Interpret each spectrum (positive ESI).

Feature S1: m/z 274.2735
(57.0704,100)[C4H9+] (59.0496,29)[C3H7O+] (70.0652,83)[C4H8N+] (71.0472,25) (88.0759,50)[C4H10NO+] (91.0544,48) (112.9184,34) (141.0707,18) (149.9379,18) (154.8884,34) (155.1609,5) (158.8970,23) (196.1242,27)
Annotation: Likely formula C16H35NO2 ([M+H]+, ion C16H36NO2+). Retention time: 147 s.
Chance of each structure: Lauryldiethanolamine, CCCCCCCCCCCCN(CCO)CCO as [M+H]+, p=0.14 | Palmitic acid, CCCCCCCCCCCCCCCC(=O)O as [M+NH4]+, p=0.07 | something else, p=0.79

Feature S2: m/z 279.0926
(69.0703,8) (77.0409,9) (105.0679,6) (113.9610,4) (133.0194,5) (201.0454,46)[C12H10OP+] (202.0482,14) (206.8912,4) (219.8646,5) (238.9145,4) (262.8999,8) (279.0916,100)[C18H16OP+ (precursor)]
Annotation: [M+H]+ of C18H15OP, probably Triphenylphosphine oxide, O=P(c1ccccc1)(c1ccccc1)c1ccccc1. Class: Benzene and substituted derivatives. Retention time: 147 s.
Chance of each structure for C18H15OP [M+H]+: Triphenylphosphine oxide, O=P(c1ccccc1)(c1ccccc1)c1ccccc1, p=0.87 | something else, p=0.13

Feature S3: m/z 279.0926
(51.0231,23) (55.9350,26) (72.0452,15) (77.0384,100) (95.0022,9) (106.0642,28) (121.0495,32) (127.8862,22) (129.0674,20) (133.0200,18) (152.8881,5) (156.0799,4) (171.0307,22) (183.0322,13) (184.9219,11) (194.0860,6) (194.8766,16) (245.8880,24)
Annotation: Composition C18H16OP+; not identified further. Some main peaks are unassigned, so the spectrum may be mixed. Retention time: 148 s.

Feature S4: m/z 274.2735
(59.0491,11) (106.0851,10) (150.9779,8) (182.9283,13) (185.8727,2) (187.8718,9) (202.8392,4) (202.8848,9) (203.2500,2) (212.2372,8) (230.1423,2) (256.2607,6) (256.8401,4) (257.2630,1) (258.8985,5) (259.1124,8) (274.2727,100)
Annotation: Likely formula C16H35NO2 ([M+H]+, ion C16H36NO2+). Retention time: 148 s.

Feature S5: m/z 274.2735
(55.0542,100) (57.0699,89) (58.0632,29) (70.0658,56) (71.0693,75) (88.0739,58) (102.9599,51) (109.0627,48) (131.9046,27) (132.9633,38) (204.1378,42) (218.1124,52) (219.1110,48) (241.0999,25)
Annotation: Likely formula C16H35NO2 ([M+H]+, ion C16H36NO2+). Some main peaks are unassigned, so the spectrum may be mixed. Retention time: 148 s.

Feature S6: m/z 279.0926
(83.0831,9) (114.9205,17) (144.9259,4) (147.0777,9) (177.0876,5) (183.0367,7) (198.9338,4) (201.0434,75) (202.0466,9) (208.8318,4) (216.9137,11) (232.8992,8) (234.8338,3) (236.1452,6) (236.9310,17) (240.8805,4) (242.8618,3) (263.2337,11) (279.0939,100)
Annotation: Composition C18H16OP+; not identified further. Some main peaks are unassigned, so the spectrum may be mixed. Retention time: 148 s.

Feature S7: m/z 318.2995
(55.0548,6)[C4H7+] (56.9426,13) (57.0703,31)[C4H9+] (70.0653,75)[C4H8N+] (71.0681,5) (81.0711,15) (82.0727,12) (88.0754,100)[C4H10NO+] (96.0886,12) (102.0915,29)[C5H12NO+] (114.9961,22) (120.9509,25) (131.0848,15) (153.9214,12) (156.8984,16) (157.0996,11) (229.1051,16) (239.8603,12) (248.8904,11) (254.8430,9) (284.8596,12)
Annotation: Likely formula C18H39NO3 ([M+H]+, ion C18H40NO3+). Retention time: 149 s.

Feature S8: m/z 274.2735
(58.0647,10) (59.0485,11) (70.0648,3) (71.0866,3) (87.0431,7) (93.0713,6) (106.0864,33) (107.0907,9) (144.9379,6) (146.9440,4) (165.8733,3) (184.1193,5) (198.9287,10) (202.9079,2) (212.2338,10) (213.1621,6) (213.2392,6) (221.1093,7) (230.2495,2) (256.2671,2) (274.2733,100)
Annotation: Composition C16H36NO2+; not identified further. Retention time: 149 s.

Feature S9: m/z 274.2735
(57.0701,100)[C4H9+] (70.0629,17) (88.0746,15) (98.0966,13)[C6H12N+] (102.0907,11)[C5H12NO+] (178.9042,8) (187.1446,11) (203.9987,20) (238.8609,12)
Annotation: Likely formula C16H35NO2 ([M+H]+, ion C16H36NO2+). A better scan would help confirm this. Retention time: 149 s.
Chance of each structure for C16H35NO2 [M+H]+: Lauryldiethanolamine, CCCCCCCCCCCCN(CCO)CCO, p=0.39 | something else, p=0.61

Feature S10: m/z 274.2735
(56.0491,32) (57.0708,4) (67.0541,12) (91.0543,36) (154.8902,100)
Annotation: Tentative composition C16H36NO2+. A better scan would help confirm this. Some main peaks are unassigned, so the spectrum may be mixed. Retention time: 149 s.

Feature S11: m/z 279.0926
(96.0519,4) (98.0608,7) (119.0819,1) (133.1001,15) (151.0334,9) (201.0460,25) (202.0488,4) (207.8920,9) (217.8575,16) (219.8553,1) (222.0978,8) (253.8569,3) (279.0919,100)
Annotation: [M+H]+ of C18H15OP, probably Triphenylphosphine oxide, O=P(c1ccccc1)(c1ccccc1)c1ccccc1. Retention time: 149 s.

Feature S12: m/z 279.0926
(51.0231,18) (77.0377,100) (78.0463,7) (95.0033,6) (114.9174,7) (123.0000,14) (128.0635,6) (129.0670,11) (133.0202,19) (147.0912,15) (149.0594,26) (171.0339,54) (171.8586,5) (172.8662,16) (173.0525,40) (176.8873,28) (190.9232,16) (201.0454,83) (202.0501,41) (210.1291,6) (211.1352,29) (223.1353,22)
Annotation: Composition C18H16OP+; not identified further. Retention time: 150 s.

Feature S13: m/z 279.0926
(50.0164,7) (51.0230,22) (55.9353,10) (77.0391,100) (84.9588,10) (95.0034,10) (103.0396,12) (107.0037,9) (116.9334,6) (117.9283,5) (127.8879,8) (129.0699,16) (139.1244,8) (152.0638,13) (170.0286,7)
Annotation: Tentative composition C18H16OP+. Retention time: 150 s.

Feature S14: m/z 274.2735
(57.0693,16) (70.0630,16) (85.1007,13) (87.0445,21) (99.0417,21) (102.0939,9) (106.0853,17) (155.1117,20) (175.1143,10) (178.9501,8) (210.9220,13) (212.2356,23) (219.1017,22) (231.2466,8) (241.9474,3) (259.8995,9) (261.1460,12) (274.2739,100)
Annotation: Tentative composition C16H36NO2+. Retention time: 150 s.

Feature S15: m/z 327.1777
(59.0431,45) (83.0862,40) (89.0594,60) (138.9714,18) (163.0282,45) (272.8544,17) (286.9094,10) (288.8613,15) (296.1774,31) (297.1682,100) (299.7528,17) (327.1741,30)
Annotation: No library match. No formula scored well. Mass differences fit CH2O to 297.1682. Small ions: 89.0594 C4H9O2+, 83.0862 C6H11+. Commonly read as 89.0594 (polyethylene glycol unit), though other structures fit. Retention time: 151 s.

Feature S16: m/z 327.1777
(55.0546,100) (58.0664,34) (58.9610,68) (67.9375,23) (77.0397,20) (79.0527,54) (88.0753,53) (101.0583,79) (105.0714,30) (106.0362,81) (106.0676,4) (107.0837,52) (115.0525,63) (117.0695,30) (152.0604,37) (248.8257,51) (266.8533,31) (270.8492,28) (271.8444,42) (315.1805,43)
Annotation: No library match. No formula scored well. Small ions: 117.0695 C9H9+, 88.0753 C4H10NO+, 55.0546 C4H7+. Retention time: 151 s.

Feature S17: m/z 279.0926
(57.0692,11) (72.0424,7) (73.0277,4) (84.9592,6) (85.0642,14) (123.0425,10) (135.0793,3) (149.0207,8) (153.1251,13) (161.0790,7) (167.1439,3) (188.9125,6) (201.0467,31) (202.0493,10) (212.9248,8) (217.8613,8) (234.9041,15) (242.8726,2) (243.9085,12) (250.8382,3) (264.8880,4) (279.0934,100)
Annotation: [M+H]+ of C18H15OP, probably Triphenylphosphine oxide, O=P(c1ccccc1)(c1ccccc1)c1ccccc1. Retention time: 151 s.

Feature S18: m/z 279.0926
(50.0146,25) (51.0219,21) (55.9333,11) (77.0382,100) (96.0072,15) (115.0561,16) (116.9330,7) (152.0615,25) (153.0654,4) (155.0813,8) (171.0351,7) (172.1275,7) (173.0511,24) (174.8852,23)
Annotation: Composition C18H16OP+; not identified further. Retention time: 151 s.

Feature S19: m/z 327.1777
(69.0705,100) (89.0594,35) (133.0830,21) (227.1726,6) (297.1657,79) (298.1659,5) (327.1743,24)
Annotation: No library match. Formula candidates: C15H28NaO6+ 0.08. Mass differences fit CH2O to 297.1657. Small ions: 89.0594 C4H9O2+, 69.0705 C5H9+. Commonly read as 89.0594 (polyethylene glycol unit), though other structures fit. Retention time: 151 s.

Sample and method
Organism or sample type: Tunicata
Instrument: 6545 Q-TOF LC/MS
Preparation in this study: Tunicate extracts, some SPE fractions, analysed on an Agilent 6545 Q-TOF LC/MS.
Method: Agilent 6545 Q-TOF LC/MS
Material: tunicate
Dataset: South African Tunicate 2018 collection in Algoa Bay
